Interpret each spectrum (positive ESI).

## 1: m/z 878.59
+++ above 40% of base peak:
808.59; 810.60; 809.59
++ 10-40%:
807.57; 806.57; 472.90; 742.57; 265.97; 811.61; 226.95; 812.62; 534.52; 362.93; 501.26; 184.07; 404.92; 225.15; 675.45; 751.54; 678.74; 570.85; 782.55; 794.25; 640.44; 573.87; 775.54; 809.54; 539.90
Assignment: Ion formula probably C47H86NNaO10P+. Another ion of the same compound would help confirm this. It comes off at 591 s.

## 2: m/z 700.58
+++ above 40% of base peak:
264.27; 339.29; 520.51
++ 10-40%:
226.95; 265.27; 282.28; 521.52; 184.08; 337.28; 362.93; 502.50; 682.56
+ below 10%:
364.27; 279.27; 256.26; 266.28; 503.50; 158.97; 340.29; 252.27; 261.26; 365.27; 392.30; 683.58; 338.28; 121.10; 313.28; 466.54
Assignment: A weak lead: HexCer 34:1;O2, C40H77NO8, [M+H]+. This scan alone may not settle the call. Confidence 0.52. It comes off at 593 s.

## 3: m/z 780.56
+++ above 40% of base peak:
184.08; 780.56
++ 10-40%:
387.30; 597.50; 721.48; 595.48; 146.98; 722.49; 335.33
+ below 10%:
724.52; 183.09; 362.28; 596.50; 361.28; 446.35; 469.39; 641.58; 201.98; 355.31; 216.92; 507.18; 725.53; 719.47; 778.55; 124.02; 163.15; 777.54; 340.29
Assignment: A weak lead: PC 36:5, C44H78NO8P, [M+H]+. This scan alone may not settle the call. Confidence 0.62. It comes off at 596 s.

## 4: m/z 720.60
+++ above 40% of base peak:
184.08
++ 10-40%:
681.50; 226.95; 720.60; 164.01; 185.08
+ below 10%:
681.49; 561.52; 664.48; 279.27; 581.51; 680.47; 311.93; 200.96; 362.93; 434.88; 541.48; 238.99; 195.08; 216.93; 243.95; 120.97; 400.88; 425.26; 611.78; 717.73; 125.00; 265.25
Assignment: Likely the lipid PC O-32:0 (C40H82NO7P, [M+H]+). Confidence 0.75. It comes off at 598 s.

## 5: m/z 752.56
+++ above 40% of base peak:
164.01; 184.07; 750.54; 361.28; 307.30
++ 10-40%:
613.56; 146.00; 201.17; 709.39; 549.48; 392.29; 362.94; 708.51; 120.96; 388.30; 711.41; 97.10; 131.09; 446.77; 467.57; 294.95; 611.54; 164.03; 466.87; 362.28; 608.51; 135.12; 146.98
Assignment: Ion formula probably C43H79NO7P+. This scan alone may not settle the call. It comes off at 599 s.

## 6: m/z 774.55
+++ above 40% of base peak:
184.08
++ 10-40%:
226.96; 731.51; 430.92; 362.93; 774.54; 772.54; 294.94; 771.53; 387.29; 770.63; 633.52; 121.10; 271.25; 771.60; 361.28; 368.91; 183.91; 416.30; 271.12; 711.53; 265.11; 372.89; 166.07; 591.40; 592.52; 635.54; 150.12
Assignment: Ion formula probably C43H78NNaO7P+. Another ion of the same compound would help confirm this. It comes off at 599 s.

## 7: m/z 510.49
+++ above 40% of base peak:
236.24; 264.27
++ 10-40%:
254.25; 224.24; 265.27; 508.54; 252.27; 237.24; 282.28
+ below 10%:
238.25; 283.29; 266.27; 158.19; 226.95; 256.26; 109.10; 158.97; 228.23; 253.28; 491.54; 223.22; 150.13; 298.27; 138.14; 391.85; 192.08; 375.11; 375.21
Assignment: A weak lead: Cer 32:1;O2, C32H63NO3, [M+H]+. It comes off at 616 s.

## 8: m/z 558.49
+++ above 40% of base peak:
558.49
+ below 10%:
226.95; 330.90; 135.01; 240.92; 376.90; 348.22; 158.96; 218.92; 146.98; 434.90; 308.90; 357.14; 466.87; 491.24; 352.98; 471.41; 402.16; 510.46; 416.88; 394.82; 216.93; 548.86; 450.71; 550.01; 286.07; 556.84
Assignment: Ion formula C34H65NNaO3+; adduct and structure open. Another ion of the same compound would help confirm this. It comes off at 621 s.

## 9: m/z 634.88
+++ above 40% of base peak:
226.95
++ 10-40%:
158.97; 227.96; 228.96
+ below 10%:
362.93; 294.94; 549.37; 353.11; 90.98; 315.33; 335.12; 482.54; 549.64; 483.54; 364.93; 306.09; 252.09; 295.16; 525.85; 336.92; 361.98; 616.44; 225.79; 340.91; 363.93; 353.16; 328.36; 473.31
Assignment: Likely inorganic or metal-containing ion. This scan alone may not settle the call. Confidence 0.77. It comes off at 624 s.

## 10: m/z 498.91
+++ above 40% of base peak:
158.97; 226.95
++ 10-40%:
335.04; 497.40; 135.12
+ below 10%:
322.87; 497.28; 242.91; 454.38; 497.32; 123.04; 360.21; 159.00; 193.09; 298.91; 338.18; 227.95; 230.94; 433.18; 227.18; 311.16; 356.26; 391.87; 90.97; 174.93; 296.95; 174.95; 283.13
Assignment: Likely inorganic or metal-containing ion. This scan alone may not settle the call. Confidence 0.74. It comes off at 638 s.

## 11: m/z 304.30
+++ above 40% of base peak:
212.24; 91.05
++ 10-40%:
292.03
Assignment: Ion formula probably C21H38N+. This scan alone may not settle the call. It comes off at 645 s.

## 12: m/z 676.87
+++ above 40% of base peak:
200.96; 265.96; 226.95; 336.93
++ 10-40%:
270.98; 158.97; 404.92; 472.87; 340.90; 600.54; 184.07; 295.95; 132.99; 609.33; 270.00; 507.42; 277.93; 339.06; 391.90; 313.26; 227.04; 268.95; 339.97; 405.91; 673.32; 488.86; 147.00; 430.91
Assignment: Likely inorganic or metal-containing ion. Confidence 0.65. It comes off at 646 s.

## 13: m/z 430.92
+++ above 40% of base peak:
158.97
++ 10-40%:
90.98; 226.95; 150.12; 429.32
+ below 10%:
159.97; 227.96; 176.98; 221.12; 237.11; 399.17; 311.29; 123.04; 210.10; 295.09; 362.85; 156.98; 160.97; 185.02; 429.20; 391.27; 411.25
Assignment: Likely inorganic or metal-containing ion. This scan alone may not settle the call. Confidence 0.76. It comes off at 650 s.

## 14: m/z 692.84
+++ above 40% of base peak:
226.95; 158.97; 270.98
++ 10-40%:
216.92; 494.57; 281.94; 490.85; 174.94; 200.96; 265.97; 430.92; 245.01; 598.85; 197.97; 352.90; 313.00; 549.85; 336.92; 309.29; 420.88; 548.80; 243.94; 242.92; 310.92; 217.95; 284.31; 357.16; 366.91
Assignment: Likely inorganic or metal-containing ion. Confidence 0.65. It comes off at 653 s.

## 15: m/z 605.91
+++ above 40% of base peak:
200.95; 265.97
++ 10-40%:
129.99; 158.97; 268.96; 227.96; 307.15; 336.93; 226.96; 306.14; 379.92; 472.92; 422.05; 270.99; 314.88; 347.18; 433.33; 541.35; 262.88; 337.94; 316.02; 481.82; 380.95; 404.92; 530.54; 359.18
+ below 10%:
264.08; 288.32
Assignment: Likely inorganic or metal-containing ion. Confidence 0.65. It comes off at 656 s.

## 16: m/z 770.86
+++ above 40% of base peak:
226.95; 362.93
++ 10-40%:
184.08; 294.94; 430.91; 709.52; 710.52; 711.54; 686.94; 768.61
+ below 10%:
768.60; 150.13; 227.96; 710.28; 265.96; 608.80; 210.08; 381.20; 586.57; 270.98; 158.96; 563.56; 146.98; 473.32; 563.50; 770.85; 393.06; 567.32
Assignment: Reads as salt cluster ion (C11H7O18F6Na10+). This scan alone may not settle the call. Confidence 0.88. It comes off at 672 s.

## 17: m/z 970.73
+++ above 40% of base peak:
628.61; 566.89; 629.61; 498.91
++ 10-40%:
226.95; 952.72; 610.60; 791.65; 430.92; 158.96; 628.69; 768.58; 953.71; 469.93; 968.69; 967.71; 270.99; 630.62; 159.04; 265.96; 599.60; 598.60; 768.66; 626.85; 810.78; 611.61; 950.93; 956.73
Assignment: Ion formula probably C54H100NO13+. It comes off at 672 s.

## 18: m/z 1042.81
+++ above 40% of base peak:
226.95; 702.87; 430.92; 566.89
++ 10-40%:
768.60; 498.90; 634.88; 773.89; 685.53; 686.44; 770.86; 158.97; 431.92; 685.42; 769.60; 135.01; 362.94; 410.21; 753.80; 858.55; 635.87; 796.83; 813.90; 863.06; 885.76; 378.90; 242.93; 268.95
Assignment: Ion formula probably C64H109NNaO8+. Another ion of the same compound would help confirm this. It comes off at 679 s.

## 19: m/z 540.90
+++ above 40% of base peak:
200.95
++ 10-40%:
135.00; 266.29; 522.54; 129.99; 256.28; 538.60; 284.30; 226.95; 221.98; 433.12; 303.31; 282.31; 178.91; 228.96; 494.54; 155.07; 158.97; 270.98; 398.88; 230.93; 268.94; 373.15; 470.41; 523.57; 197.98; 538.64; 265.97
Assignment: Likely inorganic or metal-containing ion. Confidence 0.65. It comes off at 681 s.

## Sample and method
Organism or sample type: Homo sapiens
Acquired on: maXis
Sample: extract: ethyl acetate then methanol; method: Bruker maXis qTOF, positive mode, LC-MS/MS; material: sputum; clinical group: cystic fibrosis
Study: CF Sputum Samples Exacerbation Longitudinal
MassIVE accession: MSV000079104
